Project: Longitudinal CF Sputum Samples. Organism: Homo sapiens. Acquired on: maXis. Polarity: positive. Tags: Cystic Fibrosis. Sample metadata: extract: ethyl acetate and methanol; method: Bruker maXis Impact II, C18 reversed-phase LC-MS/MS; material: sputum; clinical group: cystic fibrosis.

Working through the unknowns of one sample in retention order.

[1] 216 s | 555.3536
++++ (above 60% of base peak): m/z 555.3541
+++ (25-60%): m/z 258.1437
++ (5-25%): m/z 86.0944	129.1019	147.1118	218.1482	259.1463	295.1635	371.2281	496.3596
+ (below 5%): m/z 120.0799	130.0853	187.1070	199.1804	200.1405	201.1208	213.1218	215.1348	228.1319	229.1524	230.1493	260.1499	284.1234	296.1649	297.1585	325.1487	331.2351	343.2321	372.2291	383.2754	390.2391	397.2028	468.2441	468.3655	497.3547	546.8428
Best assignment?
By mass alone: 147.1118 C6H15N2O2+, 130.0853 C6H12NO2+, 129.1019 C6H13N2O+, 120.0799 C8H10N+. Formula: undetermined. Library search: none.

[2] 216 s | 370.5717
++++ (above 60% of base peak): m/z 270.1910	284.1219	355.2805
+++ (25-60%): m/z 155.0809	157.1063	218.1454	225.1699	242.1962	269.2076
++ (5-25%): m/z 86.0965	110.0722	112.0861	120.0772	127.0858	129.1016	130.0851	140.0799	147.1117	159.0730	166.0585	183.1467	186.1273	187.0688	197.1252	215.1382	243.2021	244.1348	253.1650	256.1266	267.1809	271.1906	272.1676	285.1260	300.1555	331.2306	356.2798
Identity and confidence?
By mass alone: 155.0809 C7H11N2O2+, 147.1117 C6H15N2O2+, 130.0851 C6H12NO2+, 129.1016 C6H13N2O+, 127.0858 C6H11N2O+, 112.0861 C5H10N3+. Formula: undetermined. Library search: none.

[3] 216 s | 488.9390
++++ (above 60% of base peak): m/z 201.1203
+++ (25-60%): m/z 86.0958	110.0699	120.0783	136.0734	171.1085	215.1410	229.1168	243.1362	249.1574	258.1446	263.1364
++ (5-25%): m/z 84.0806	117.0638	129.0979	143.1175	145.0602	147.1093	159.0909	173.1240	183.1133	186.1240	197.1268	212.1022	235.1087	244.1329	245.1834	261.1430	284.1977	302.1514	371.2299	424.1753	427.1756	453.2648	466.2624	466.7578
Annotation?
By mass alone: 159.0909 C10H11N2+, 145.0602 C5H9N2O3+, 143.1175 C7H15N2O+, 110.0699 C5H8N3+, 86.0958 C5H12N+, 84.0806 C5H10N+. Formula: undetermined. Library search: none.

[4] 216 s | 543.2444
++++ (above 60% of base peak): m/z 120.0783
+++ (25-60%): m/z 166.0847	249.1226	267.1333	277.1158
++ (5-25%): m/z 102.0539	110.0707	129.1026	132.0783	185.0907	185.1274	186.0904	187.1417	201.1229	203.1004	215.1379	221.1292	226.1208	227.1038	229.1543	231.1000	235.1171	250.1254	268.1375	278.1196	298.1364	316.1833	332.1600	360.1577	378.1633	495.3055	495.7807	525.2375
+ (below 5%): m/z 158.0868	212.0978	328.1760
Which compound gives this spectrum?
Ion C27H35N4O8+, likely [M+H]+ of C27H34N4O8; structure open.

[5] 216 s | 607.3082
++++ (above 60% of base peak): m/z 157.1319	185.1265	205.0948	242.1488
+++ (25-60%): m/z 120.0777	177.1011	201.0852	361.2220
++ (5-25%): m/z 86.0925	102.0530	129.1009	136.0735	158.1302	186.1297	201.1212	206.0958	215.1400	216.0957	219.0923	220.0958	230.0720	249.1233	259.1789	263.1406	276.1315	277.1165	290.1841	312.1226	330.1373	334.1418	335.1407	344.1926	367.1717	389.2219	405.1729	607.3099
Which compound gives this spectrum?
Ion C28H43N6O9+, likely [M+H]+ of C28H42N6O9; structure open. (p = 0.78).
Peak formulas, by exact mass: 129.1009 C6H13N2O+; 136.0735 C6H8N4+•; 157.1319 C8H17N2O+; 177.1011 C10H13N2O+; 185.1265 C9H17N2O2+; 201.0852 C8H13N2O4+; 201.1212 C9H17N2O3+; 216.0957 C8H14N3O4+; 220.0958 C12H14NO3+; 242.1488 C11H20N3O3+; 259.1789 C16H23N2O+; 263.1406 C19H19O+; 276.1315 C14H18N3O3+; 277.1165 C14H17N2O4+; 290.1841 C16H24N3O2+; 312.1226 C19H14N5+; 330.1373 C12H20N5O6+; 361.2220 C19H29N4O3+; 367.1717 C19H27O7+; 389.2219 C13H33N4O9+; 405.1729 C19H25N4O6+; 607.3099 C28H43N6O9+ precursor
Possible structures for C28H42N6O9 [M+H]+ (probability): CC(C)CC(NC(=O)C(C)N)C(=O)NCC(=O)NC(Cc1ccccc1)C(=O)NC(CCC(=O)O)C(=O)NC(C)C(=O)O (in silico), p=11%; other, p=89%

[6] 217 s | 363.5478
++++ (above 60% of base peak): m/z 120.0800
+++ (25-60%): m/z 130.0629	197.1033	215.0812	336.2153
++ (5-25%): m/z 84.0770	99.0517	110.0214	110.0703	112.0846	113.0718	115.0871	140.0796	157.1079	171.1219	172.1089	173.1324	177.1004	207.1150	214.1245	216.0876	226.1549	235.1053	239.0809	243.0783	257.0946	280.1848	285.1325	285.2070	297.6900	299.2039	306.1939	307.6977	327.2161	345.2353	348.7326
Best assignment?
By mass alone: 120.0800 C8H10N+, 110.0703 C5H8N3+. Formula: undetermined. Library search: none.

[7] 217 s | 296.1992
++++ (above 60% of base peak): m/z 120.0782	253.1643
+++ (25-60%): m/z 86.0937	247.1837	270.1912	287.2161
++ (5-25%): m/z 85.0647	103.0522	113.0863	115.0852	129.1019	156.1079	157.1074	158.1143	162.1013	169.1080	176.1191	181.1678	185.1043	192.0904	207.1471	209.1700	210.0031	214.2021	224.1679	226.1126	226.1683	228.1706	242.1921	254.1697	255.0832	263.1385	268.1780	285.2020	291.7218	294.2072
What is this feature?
By mass alone: 85.0647 C5H9O+. Formula: undetermined. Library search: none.

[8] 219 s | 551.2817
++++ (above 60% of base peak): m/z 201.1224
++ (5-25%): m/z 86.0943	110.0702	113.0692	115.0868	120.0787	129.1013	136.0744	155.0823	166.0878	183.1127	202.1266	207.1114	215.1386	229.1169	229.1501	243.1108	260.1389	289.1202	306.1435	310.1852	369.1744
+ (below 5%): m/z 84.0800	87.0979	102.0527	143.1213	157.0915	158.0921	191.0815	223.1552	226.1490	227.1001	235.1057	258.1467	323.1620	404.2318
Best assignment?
Ion C25H39N6O8+, likely [M+H]+ of C25H38N6O8; structure open. (p = 0.80).
Peak formulas, by exact mass: 84.0800 C5H10N+; 110.0702 C5H8N3+; 115.0868 C5H11N2O+; 129.1013 C6H13N2O+; 136.0744 C8H10NO+; 158.0921 C6H12N3O2+; 201.1224 C9H17N2O3+; 207.1114 C11H15N2O2+; 226.1490 C6H20N5O4+; 229.1169 C10H17N2O4+; 235.1057 C12H15N2O3+; 243.1108 C14H15N2O2+; 289.1202 C20H17O2+; 306.1435 C15H20N3O4+; 369.1744 C16H25N4O6+ (loss of C9H14N2O2)

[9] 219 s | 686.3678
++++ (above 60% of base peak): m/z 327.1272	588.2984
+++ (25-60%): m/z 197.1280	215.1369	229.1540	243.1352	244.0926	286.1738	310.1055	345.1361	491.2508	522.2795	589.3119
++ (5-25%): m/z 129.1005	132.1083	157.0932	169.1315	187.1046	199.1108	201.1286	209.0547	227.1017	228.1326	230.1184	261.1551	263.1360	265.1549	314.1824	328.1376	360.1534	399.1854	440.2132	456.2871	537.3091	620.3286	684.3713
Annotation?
Best ion formula, uncertain: C30H52N7O11+. This scan alone may not settle the call. (p = 0.72).
Peak formulas, by exact mass: 129.1005 C6H13N2O+; 169.1315 C9H17N2O+; 197.1280 C10H17N2O2+; 199.1108 C14H15O+; 215.1369 C10H19N2O3+; 228.1326 C10H18N3O3+; 229.1540 C11H21N2O3+; 243.1352 C14H17N3O+•; 244.0926 C10H10N7O+; 263.1360 C12H17N5O2+•; 265.1549 C17H19N3+•; 286.1738 C13H24N3O4+; 399.1854 C17H27N4O7+; 440.2132 C21H32N2O8+•; 537.3091 C23H45N4O10+ (loss of C7H7N3O); 588.2984 C29H42N5O8+ (loss of CH10N2O3)

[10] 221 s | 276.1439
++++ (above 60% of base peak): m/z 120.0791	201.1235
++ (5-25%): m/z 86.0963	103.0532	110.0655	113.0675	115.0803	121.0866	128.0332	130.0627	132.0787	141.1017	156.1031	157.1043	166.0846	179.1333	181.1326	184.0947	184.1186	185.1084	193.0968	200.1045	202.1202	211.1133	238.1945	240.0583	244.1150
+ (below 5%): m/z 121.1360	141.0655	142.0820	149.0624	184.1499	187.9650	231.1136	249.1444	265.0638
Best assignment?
By mass alone: 141.1017 C7H13N2O+, 128.0332 C5H6NO3+, 86.0963 C5H12N+. Formula: undetermined. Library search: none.

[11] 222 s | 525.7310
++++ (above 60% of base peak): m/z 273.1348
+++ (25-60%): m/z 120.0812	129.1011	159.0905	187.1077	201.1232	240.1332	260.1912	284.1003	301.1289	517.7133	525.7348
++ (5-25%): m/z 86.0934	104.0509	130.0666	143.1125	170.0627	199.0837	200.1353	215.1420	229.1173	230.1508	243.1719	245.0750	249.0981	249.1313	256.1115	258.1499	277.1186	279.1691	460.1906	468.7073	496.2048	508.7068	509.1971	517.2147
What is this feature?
By mass alone: 159.0905 C10H11N2+, 129.1011 C6H13N2O+. Formula: undetermined. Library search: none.

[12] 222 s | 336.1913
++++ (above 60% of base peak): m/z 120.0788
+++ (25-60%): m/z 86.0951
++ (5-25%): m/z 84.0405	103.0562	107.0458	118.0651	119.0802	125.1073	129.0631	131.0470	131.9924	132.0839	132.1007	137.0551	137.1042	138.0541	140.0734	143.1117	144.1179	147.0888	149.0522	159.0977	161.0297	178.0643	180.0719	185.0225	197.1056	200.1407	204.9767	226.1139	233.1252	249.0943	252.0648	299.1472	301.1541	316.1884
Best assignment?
Best ion formula, uncertain: C17H26N3O4+.

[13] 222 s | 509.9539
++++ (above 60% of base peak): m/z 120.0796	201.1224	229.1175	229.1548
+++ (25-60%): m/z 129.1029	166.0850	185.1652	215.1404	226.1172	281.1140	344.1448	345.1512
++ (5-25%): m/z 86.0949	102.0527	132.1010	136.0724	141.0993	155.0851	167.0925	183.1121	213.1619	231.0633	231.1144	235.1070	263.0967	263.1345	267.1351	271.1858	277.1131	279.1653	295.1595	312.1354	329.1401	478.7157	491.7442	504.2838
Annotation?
By mass alone: 155.0851 C12H11+, 132.1010 C6H14NO2+, 120.0796 C8H10N+. Formula: undetermined. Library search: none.

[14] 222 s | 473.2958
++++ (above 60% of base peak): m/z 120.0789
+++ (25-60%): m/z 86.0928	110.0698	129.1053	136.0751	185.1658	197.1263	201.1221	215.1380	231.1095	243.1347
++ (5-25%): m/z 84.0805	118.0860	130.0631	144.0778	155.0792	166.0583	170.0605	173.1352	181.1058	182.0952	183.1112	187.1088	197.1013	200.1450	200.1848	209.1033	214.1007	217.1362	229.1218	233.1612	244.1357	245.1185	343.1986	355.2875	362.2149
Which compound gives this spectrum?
Ion C22H41N4O7+, likely [M+H]+ of C22H40N4O7; structure open. This scan alone may not settle the call. (p = 0.90).
Peak formulas, by exact mass: 84.0805 C5H10N+; 110.0698 C5H8N3+; 118.0860 C5H12NO2+; 136.0751 C8H10NO+; 181.1058 C7H17O5+; 182.0952 C13H12N+; 183.1112 C9H15N2O2+; 187.1088 C11H13N3+•; 197.1263 C10H17N2O2+; 201.1221 C9H17N2O3+; 209.1033 C11H15NO3+•; 215.1380 C10H19N2O3+; 243.1347 C14H17N3O+•; 245.1185 C18H15N+•; 343.1986 C20H27N2O3+ (loss of C2H14N2O4); 362.2149 C17H32NO7+ (loss of C5H9N3)

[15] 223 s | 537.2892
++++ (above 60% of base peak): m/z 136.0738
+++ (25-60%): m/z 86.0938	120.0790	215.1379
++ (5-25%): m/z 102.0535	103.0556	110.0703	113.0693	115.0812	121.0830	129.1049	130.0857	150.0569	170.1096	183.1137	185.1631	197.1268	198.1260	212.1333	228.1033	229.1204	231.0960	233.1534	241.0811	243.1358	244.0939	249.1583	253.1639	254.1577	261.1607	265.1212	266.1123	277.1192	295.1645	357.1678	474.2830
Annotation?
Ion C26H41N4O8+, likely [M+H]+ of C26H40N4O8; structure open. This scan alone may not settle the call. (p = 0.92).
Peak formulas, by exact mass: 102.0535 C4H8NO2+; 110.0703 C5H8N3+; 113.0693 C5H9N2O+; 120.0790 C8H10N+; 130.0857 C6H12NO2+; 185.1631 C10H21N2O+; 197.1268 C10H17N2O2+; 198.1260 C14H16N+; 215.1379 C10H19N2O3+; 229.1204 C15H17O2+; 231.0960 C9H15N2O5+; 241.0811 C10H13N2O5+; 243.1358 C16H19O2+; 244.0939 C12H12N4O2+•; 249.1583 C14H21N2O2+; 254.1577 C10H24NO6+; 265.1212 C18H17O2+; 266.1123 C12H16N3O4+; 277.1192 C17H15N3O+•; 295.1645 C15H23N2O4+; 357.1678 C21H25O5+ (loss of C5H16N4O3)

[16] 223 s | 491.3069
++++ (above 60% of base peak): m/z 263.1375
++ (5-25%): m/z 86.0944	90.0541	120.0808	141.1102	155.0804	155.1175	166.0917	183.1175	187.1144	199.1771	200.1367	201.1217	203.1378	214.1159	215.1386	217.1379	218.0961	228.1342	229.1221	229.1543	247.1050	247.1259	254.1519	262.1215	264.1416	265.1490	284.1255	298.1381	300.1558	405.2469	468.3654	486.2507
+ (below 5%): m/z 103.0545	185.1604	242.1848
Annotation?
By mass alone: 155.1175 C8H15N2O+, 155.0804 C7H11N2O2+, 90.0541 C3H8NO2+. Formula: undetermined. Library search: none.
